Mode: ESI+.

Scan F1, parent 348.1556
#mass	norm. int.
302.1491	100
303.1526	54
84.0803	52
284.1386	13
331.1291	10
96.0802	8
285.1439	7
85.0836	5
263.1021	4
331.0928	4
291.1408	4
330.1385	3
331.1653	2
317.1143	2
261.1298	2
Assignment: Precursor loses CH2O2 to 302.1491, CH2O2 + H2O to 284.1386. Low-mass fragments fit 96.0802 C6H10N+, 84.0803 C5H10N+. Formula: undetermined. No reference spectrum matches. tR 145 s.

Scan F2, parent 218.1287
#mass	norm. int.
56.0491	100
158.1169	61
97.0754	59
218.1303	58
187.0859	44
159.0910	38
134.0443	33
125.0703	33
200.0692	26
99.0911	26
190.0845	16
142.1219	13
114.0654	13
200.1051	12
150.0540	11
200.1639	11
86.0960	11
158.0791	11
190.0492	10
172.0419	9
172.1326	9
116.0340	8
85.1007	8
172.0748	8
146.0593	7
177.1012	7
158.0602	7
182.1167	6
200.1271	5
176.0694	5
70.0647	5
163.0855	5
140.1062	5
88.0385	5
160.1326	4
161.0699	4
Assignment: Likely Noramidopyrine, CNc1c(C)n(C)n(-c2ccccc2)c1=O (C12H15N3O, [M+H]+). tR 139 s.
Candidates for C12H15N3O [M+H]+, with the chance of each: Noramidopyrine, CNc1c(C)n(C)n(-c2ccccc2)c1=O 76% | none of these 24%
Peak formulas, by exact mass: 56.0491 = C3H6N+ | 70.0647 = C4H8N+ | 85.1007 = C6H13+ | 86.0960 = C5H12N+ | 97.0754 = C5H9N2+ | 99.0911 = C5H11N2+ | 114.0654 = C4H8N3O+ | 125.0703 = C6H9N2O+ | 140.1062 = C8H14NO+ | 146.0593 = C9H8NO+ | 158.0602 = C10H8NO+ | 159.0910 = C10H11N2+ | 161.0699 = C9H9N2O+ | 163.0855 = C9H11N2O+ | 172.0748 = C11H10NO+ | 177.1012 = C10H13N2O+ | 187.0859 = C11H11N2O+ | 218.1303 = C12H16N3O+ precursor

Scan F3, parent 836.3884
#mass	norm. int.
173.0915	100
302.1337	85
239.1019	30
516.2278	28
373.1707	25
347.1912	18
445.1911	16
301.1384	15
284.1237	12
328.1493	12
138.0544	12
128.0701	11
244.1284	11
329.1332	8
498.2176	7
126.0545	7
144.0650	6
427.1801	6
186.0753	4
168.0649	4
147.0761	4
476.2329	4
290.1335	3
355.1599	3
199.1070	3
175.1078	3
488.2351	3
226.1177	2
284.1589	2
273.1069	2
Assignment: Likely formula C34H57N7O17 ([M+H]+, ion C34H58N7O17+). tR 134 s.
Peak formulas, by exact mass: 126.0545 = C6H8NO2+ | 128.0701 = C6H10NO2+ | 138.0544 = C7H8NO2+ | 144.0650 = C6H10NO3+ | 147.0761 = C5H11N2O3+ | 168.0649 = C8H10NO3+ | 173.0915 = C7H13N2O3+ | 186.0753 = C8H12NO4+ | 239.1019 = C11H15N2O4+ | 347.1912 = C14H27N4O6+ | 373.1707 = C15H25N4O7+ | 445.1911 = C18H29N4O9+ | 498.2176 = C21H32N5O9+

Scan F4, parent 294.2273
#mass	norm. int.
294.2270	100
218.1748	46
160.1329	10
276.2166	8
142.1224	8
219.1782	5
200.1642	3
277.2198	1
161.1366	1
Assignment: Likely formula C14H31NO5 ([M+H]+, ion C14H32NO5+). tR 138 s.
Peak formulas, by exact mass: 142.1224 = C8H16NO+ | 160.1329 = C8H18NO2+ | 200.1642 = C11H22NO2+ | 218.1748 = C11H24NO3+ | 276.2166 = C14H30NO4+ | 294.2270 = C14H32NO5+ precursor

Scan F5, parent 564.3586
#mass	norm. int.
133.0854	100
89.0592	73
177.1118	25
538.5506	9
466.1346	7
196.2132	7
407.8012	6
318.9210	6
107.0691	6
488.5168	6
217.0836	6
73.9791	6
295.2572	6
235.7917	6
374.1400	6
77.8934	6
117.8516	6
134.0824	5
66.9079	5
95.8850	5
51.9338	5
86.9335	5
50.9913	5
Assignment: Likely dodecaethylene glycol, OCCOCCOCCOCCOCCOCCOCCOCCOCCOCCOCCOCCO (C24H50O13, [M+NH4]+). This scan alone may not settle the call. tR 239 s.
Candidates for C24H50O13 [M+NH4]+, with the chance of each: dodecaethylene glycol, OCCOCCOCCOCCOCCOCCOCCOCCOCCOCCOCCOCCO 74% | none of these 26%
Peak formulas, by exact mass: 89.0592 = C4H9O2+ | 107.0691 = C4H11O3+ | 133.0854 = C6H13O3+ | 177.1118 = C8H17O4+

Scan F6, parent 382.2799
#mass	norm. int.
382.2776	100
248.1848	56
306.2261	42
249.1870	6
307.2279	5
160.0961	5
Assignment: Tentative formulas, best first: C18H40NO7+ (77% of fragment height). Under C18H40NO7+: main product ions: 306.2261 C15H32NO5+, 248.1848 C12H26NO4+, 160.0961 C7H14NO3+. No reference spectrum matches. tR 189 s.

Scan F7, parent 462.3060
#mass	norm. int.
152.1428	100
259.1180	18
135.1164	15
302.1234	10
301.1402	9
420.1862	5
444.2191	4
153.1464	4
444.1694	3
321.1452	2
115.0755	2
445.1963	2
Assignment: Probably HexCer 17:1;O2, C23H43NO8, as [M+H]+. tR 204 s.
Peak formulas, by exact mass: 135.1164 = C10H15+ | 152.1428 = C10H18N+

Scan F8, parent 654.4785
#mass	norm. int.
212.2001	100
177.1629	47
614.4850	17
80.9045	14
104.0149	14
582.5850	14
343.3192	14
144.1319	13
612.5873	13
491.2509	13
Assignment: Tentative formulas, best first: C33H68NO11+ (44% of fragment height). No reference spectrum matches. tR 254 s.

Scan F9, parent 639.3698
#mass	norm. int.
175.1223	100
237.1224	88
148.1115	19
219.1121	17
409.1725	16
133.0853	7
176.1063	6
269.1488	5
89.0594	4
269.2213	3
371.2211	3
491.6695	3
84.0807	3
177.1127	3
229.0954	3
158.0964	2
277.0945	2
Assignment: Low-mass fragments fit 148.1115 C10H14N+, 133.0853 C6H13O3+. Formula: undetermined. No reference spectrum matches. tR 194 s.

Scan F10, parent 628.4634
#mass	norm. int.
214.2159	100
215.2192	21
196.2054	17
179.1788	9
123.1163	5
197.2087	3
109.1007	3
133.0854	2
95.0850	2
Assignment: Tentative formulas, best first: C31H66NO11+ (75% of fragment height). The first would be C31H62O11 as [M+NH4]+. Under C31H66NO11+: fragments: 214.2159 C13H28NO+, 196.2054 C13H26N+, 179.1788 C13H23+, 123.1163 C9H15+. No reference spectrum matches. tR 209 s.

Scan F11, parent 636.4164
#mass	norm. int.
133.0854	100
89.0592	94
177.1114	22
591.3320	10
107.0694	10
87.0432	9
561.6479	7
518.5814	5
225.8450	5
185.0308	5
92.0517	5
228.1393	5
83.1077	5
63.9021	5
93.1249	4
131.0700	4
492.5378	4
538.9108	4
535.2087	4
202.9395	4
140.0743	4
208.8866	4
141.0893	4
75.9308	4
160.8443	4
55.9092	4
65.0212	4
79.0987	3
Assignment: Likely formula C28H58O14 ([M+NH4]+, ion C28H62NO14+). Likely class: Organooxygen compounds. tR 250 s.
Candidates for C28H58O14 [M+NH4]+, with the chance of each: CCOCCOCCOCCOCCOCCOCCOCCOCCOCCOCCOCCOCCOCCO 19% | OCCOCCOCCOCCOCCOCCOCCCCOCCOCCOCCOCCOCCOCCO (in silico) 13% | none of these 68%
Peak formulas, by exact mass: 87.0432 = C4H7O2+ | 89.0592 = C4H9O2+ | 107.0694 = C4H11O3+ | 131.0700 = C6H11O3+ | 133.0854 = C6H13O3+ | 177.1114 = C8H17O4+

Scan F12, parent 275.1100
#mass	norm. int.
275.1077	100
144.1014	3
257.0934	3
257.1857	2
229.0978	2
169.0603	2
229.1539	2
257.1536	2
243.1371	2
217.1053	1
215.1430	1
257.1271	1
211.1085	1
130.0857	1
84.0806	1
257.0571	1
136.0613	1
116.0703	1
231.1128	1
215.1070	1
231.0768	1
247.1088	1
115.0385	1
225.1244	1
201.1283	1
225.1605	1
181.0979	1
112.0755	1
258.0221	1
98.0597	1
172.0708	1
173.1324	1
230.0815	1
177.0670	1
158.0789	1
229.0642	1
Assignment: Low-mass fragments fit 172.0708 C6H10N3O3+, 169.0603 C7H9N2O3+, 144.1014 C7H14NO2+, 136.0613 C5H6N5+, 130.0857 C6H12NO2+, 116.0703 C5H10NO2+, 112.0755 C6H10NO+, 98.0597 C5H8NO+, 84.0806 C5H10N+. Formula: undetermined. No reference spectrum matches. tR 107 s.

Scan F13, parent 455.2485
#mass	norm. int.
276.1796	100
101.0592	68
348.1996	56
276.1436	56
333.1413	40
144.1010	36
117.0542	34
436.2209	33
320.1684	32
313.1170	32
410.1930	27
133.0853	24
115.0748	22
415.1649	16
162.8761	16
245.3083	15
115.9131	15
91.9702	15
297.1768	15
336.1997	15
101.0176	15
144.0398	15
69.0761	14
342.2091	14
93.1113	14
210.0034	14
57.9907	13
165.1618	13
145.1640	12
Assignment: Ion formula C20H39O11+; adduct and structure open. This scan alone may not settle the call. tR 204 s.

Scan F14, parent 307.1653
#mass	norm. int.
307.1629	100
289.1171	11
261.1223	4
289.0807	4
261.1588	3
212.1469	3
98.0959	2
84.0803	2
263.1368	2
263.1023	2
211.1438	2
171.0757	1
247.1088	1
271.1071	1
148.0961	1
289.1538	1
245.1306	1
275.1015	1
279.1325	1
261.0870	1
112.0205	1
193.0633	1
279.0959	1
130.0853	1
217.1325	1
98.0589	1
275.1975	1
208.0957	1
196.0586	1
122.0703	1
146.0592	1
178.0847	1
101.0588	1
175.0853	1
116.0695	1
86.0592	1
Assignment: Ion formula probably C16H23N2O4+. The call may need more than this one scan. tR 124 s.

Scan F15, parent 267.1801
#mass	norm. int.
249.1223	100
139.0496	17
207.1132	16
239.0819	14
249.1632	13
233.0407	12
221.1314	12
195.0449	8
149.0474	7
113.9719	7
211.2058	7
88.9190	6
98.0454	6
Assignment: Ion formula C12H27O6+; adduct and structure open. This scan alone may not settle the call. tR 215 s.

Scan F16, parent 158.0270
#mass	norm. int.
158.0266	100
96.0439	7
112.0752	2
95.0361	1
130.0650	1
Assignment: Likely formula C6H7NO2S ([M+H]+, ion C6H8NO2S+). tR 120 s.
Candidates for C6H7NO2S [M+H]+, with the chance of each: 2-methylsulfonylpyridine, CS(=O)(=O)c1ccccn1 36% | none of these 64%
Peak formulas, by exact mass: 95.0361 = C5H5NO+• | 96.0439 = C5H6NO+ | 158.0266 = C6H8NO2S+ precursor

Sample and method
Source given for the study: environmental samples
Mass spectrometer: LTQ Orbitrap Elite
Latitude and longitude as deposited: 32.55 N, 117.08 W
Material: seawater or river water
Extract: PPL solid-phase extraction
Method: LC-MS/MS positive mode, LTQ Orbitrap Elite
Site: Tijuana River
Setting: river water (Tijuana River)
Title: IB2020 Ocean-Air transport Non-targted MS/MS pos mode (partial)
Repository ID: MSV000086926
